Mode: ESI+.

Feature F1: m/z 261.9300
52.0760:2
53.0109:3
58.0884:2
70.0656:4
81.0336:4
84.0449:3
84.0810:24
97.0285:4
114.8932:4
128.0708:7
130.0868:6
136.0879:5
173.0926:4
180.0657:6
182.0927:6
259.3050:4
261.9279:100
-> No confident formula. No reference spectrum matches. It comes off at 15 s.

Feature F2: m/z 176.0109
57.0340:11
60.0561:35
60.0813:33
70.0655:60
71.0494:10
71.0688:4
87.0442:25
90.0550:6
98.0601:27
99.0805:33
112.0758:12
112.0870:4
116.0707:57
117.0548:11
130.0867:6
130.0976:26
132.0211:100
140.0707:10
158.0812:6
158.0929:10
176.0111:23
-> Best ion formula, uncertain: C7H7KNO2+. This ion alone may not settle the call. It comes off at 15 s.

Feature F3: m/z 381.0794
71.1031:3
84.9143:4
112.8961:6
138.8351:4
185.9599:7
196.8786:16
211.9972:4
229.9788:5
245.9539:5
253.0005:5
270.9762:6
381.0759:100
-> Likely inorganic or metal-containing ion. It comes off at 16 s.

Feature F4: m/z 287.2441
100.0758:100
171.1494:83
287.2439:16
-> [M+H]+ of C14H30N4O2, probably N1,N12-Diacetylspermine, CC(=O)NCCCNCCCCNCCCNC(C)=O. It comes off at 17 s.
Chance of each structure for C14H30N4O2 [M+H]+: N1,N12-Diacetylspermine, CC(=O)NCCCNCCCCNCCCNC(C)=O 73%; not listed 27%
Annotated peaks: 287.2439 C14H31N4O2+ precursor; 171.1494 C9H19N2O+ (piece *CCCCNCCCNC(C)=O); 100.0758 C5H10NO+ (piece *CCCNC(C)=O)

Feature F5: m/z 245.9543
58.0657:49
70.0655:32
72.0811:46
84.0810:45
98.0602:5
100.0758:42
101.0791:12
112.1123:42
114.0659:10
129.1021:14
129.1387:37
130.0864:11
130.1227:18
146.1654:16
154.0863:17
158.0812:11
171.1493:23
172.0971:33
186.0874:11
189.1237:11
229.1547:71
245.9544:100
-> No confident formula. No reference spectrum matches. It comes off at 17 s.

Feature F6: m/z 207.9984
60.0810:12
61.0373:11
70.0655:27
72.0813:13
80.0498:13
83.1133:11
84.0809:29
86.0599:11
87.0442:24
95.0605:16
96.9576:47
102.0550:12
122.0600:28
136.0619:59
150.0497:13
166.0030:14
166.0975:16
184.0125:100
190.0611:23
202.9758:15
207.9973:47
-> No confident formula. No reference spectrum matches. It comes off at 18 s.

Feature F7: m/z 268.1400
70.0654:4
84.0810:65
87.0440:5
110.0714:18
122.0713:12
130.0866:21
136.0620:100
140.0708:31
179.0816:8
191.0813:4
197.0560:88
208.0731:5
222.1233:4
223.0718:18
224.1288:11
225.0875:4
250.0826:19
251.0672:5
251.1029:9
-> Low-mass fragments fit 136.0620 C5H6N5+, 130.0866 C6H12NO2+, 122.0713 C6H8N3+, 110.0714 C5H8N3+, 87.0440 C4H7O2+, 84.0810 C5H10N+. No confident formula. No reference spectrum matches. It comes off at 19 s.

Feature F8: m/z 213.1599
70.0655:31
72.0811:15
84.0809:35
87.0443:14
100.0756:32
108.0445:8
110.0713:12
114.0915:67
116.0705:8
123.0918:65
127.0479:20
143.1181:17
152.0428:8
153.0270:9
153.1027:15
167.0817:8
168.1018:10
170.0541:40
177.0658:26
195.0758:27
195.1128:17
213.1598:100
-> Best ion formula, uncertain: C11H21N2O2+. It comes off at 20 s.
Annotated peaks: 213.1598 C11H21N2O2+ precursor; 168.1018 C9H14NO2+ (loss of C2H7N); 153.1027 C8H13N2O+ (loss of C3H8O); 143.1181 C7H15N2O+ (loss of C4H6O); 123.0918 C7H11N2+ (loss of C4H10O2); 116.0705 C5H10NO2+ (loss of C6H11N); 114.0915 C6H12NO+ (loss of C5H9NO); 108.0445 C6H6NO+; 100.0756 C5H10NO+; 87.0443 C4H7O2+; 84.0809 C5H10N+; 72.0811 C4H10N+; 70.0655 C4H8N+

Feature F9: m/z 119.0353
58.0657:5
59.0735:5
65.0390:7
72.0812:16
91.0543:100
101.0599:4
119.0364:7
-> The ion is C5H3N4+. This ion alone may not settle the call. Some main peaks are unassigned, so the spectrum may be mixed. It comes off at 22 s.

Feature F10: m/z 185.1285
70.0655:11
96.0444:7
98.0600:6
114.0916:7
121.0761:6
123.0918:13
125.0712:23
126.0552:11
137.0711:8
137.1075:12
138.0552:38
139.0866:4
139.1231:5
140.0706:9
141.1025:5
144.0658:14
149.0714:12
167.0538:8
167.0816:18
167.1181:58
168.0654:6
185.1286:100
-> Best ion formula, uncertain: C9H17N2O2+. It comes off at 22 s.
Annotated peaks: 185.1286 C9H17N2O2+ precursor; 167.1181 C9H15N2O+ (loss of H2O); 141.1025 C7H13N2O+ (loss of C2H4O); 140.0706 C7H10NO2+ (loss of C2H7N); 139.1231 C8H15N2+ (loss of CH2O2); 139.0866 C7H11N2O+ (loss of C2H6O); 137.1075 C8H13N2+ (loss of CH4O2); 137.0711 C7H9N2O+ (loss of C2H8O); 126.0552 C6H8NO2+ (loss of C3H9N); 125.0712 C6H9N2O+ (loss of C3H8O); 123.0918 C7H11N2+ (loss of C2H6O2); 121.0761 C7H9N2+ (loss of C2H8O2); 114.0916 C6H12NO+ (loss of C3H5NO); 98.0600 C5H8NO+ (loss of C4H9NO); 96.0444 C5H6NO+ (loss of C4H11NO); 70.0655 C4H8N+

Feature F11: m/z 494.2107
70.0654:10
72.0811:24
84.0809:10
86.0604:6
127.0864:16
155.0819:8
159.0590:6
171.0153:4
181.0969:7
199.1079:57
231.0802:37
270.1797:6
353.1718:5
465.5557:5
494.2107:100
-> Low-mass fragments fit 155.0819 C7H11N2O2+, 127.0864 C6H11N2O+, 86.0604 C4H8NO+, 84.0809 C5H10N+, 72.0811 C4H10N+, 70.0654 C4H8N+. No confident formula. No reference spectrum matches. It comes off at 24 s.

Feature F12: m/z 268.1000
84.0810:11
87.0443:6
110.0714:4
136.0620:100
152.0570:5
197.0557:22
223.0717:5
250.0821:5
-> Low-mass fragments fit 87.0443 C4H7O2+, 84.0810 C5H10N+. No confident formula. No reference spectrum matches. It comes off at 24 s.

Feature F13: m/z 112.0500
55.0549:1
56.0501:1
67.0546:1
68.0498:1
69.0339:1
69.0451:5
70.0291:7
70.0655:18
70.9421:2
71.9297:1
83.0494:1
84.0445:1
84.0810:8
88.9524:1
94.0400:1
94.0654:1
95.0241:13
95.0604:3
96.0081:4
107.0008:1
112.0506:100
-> The ion is C4H6N3O+. It comes off at 25 s.

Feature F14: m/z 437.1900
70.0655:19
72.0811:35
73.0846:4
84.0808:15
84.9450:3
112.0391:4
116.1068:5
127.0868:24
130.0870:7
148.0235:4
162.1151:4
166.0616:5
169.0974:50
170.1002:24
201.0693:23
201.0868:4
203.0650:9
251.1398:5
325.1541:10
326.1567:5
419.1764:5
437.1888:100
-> Low-mass fragments fit 169.0974 C8H13N2O2+, 130.0870 C6H12NO2+, 127.0868 C6H11N2O+, 116.1068 C6H14NO+, 112.0391 C5H6NO2+, 84.0808 C5H10N+, 72.0811 C4H10N+, 70.0655 C4H8N+. Ranked ion formulas (unconfirmed): C25H29N2O3S+, score 0.42. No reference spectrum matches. It comes off at 25 s.

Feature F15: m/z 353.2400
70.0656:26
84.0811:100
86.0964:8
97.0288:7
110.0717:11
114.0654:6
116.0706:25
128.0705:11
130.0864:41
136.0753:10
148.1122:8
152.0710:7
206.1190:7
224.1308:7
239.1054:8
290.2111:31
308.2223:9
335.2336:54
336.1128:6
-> Low-mass fragments fit 152.0710 C8H10NO2+, 148.1122 C10H14N+, 130.0864 C6H12NO2+, 128.0705 C6H10NO2+, 116.0706 C5H10NO2+, 110.0717 C5H8N3+, 97.0288 C5H5O2+, 86.0964 C5H12N+, 84.0811 C5H10N+, 70.0656 C4H8N+. No confident formula. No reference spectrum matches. It comes off at 27 s.

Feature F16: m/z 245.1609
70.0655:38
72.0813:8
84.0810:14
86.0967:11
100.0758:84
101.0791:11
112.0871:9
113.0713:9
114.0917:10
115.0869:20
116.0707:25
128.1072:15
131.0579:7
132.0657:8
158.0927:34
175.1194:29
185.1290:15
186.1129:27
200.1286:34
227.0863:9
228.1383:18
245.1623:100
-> Tentatively C4:0 N-Acyl Arginine, CCCC(=O)NC(CCCNC(=N)N)C(=O)O or a related isomer (C10H20N4O3, [M+H]+). The candidate was generated in silico. Likely class: Carboxylic acids and derivatives. It comes off at 27 s.
Chance of each structure for C10H20N4O3 [M+H]+: C4:0 N-Acyl Arginine, CCCC(=O)NC(CCCNC(=N)N)C(=O)O (in silico) 74%; not listed 26%
Annotated peaks: 245.1623 C10H21N4O3+ precursor; 186.1129 C9H16NO3+ (loss of CH5N3); 185.1290 C9H17N2O2+ (loss of CH4N2O); 175.1194 C6H15N4O2+ (loss of C4H6O); 158.0927 C6H12N3O2+ (loss of C4H9NO); 132.0657 C5H10NO3+; 128.1072 C7H14NO+; 116.0707 C5H10NO2+; 115.0869 C5H11N2O+; 114.0917 C6H12NO+; 113.0713 C5H9N2O+; 112.0871 C5H10N3+; 100.0758 C5H10NO+; 86.0967 C5H12N+; 84.0810 C5H10N+; 72.0813 C4H10N+; 70.0655 C4H8N+

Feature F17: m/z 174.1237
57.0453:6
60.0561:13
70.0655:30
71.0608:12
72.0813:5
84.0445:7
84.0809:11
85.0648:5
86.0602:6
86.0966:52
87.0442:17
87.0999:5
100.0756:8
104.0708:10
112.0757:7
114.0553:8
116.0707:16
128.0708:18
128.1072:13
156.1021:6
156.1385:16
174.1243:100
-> Ion C7H16N3O2+, likely [M+H]+ of C7H15N3O2; structure open. It comes off at 27 s.
Annotated peaks: 174.1243 C7H16N3O2+ precursor; 128.0708 C6H10NO2+ (loss of CH6N2); 116.0707 C5H10NO2+ (loss of C2H6N2); 114.0553 C5H8NO2+ (loss of C2H8N2); 112.0757 C6H10NO+ (loss of CH6N2O); 104.0708 C4H10NO2+ (loss of C3H6N2); 100.0756 C5H10NO+ (loss of C2H6N2O); 87.0442 C4H7O2+ (loss of C3H9N3); 86.0966 C5H12N+ (loss of C2H4N2O2); 86.0602 C4H8NO+ (loss of C3H8N2O); 85.0648 C5H9O+ (loss of C2H7N3O); 84.0809 C5H10N+ (loss of C2H6N2O2); 84.0445 C4H6NO+ (loss of C3H10N2O); 72.0813 C4H10N+; 71.0608 C3H7N2+; 70.0655 C4H8N+; 57.0453 C2H5N2+

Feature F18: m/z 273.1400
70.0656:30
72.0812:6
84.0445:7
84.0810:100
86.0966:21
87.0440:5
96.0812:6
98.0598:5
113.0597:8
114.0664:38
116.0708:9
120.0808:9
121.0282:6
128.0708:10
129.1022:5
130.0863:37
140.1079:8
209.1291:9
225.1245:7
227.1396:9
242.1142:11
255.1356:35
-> Low-mass fragments fit 130.0863 C6H12NO2+, 128.0708 C6H10NO2+, 116.0708 C5H10NO2+, 114.0664 C4H8N3O+, 96.0812 C6H10N+, 86.0966 C5H12N+, 84.0810 C5H10N+, 84.0445 C4H6NO+, 72.0812 C4H10N+, 70.0656 C4H8N+. No confident formula. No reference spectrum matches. It comes off at 29 s.

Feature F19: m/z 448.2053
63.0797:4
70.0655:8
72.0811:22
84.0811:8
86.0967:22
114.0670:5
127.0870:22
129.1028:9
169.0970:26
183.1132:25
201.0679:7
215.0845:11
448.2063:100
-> Ranked ion formulas (unconfirmed): C26H30N3O2S+, score 0.55; C20H31N3NaO7+, score 0.13. The first would be C26H29N3O2S as [M+H]+. Under C26H30N3O2S+: peaks explained: 215.0845 C9H15N2O2S+, 183.1132 C9H15N2O2+, 169.0970 C8H13N2O2+, 129.1028 C6H13N2O+, 127.0870 C6H11N2O+, 114.0670 C4H8N3O+, 86.0967 C5H12N+, 84.0811 C5H10N+, 72.0811 C4H10N+, 70.0655 C4H8N+. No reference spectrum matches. It comes off at 33 s.

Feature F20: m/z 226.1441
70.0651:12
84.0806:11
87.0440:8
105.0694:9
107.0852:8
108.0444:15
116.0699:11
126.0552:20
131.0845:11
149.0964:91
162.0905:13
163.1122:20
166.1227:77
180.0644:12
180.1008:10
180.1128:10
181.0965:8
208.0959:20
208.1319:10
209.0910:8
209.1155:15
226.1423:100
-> Neutral losses: C2H4O2 to 166.1227. Ranked ion formulas (unconfirmed): C12H20NO3+, score 0.86. The first would be C12H19NO3 as [M+H]+. Under C12H20NO3+: fragments: 166.1227 C10H16NO+, 163.1122 C11H15O+, 149.0964 C10H13O+, 126.0552 C6H8NO2+, 116.0699 C5H10NO2+, 108.0444 C6H6NO+, 107.0852 C8H11+, 105.0694 C8H9+, 87.0440 C4H7O2+, 84.0806 C5H10N+, 70.0651 C4H8N+. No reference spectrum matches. It comes off at 33 s.

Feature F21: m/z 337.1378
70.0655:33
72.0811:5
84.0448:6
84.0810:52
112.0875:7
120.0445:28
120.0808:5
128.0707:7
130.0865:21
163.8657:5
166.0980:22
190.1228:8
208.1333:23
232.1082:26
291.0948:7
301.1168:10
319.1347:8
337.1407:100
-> Neutral losses: 2 H2O to 301.1168. Low-mass fragments fit 166.0980 C8H12N3O+, 130.0865 C6H12NO2+, 128.0707 C6H10NO2+, 120.0808 C8H10N+, 112.0875 C5H10N3+, 84.0810 C5H10N+, 84.0448 C4H6NO+, 72.0811 C4H10N+, 70.0655 C4H8N+. No confident formula. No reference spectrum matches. It comes off at 33 s.

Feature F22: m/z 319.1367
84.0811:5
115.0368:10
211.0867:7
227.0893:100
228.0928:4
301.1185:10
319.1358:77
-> Ranked ion formulas (unconfirmed): C12H24NaO8+, score 0.10. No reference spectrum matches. It comes off at 35 s.

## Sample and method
Organism: Mus musculus
Mass spectrometer: Q Exactive
Strain: C57BL/6N
Social defeat: SHC
Material: feces
Treatment: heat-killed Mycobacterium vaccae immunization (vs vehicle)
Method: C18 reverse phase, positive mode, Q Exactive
Time: day 62
Setting: chronic disruption of rhythms
Latitude and longitude as deposited: 40.10 N, 107.25 W
Study: ONR Primary - Stool
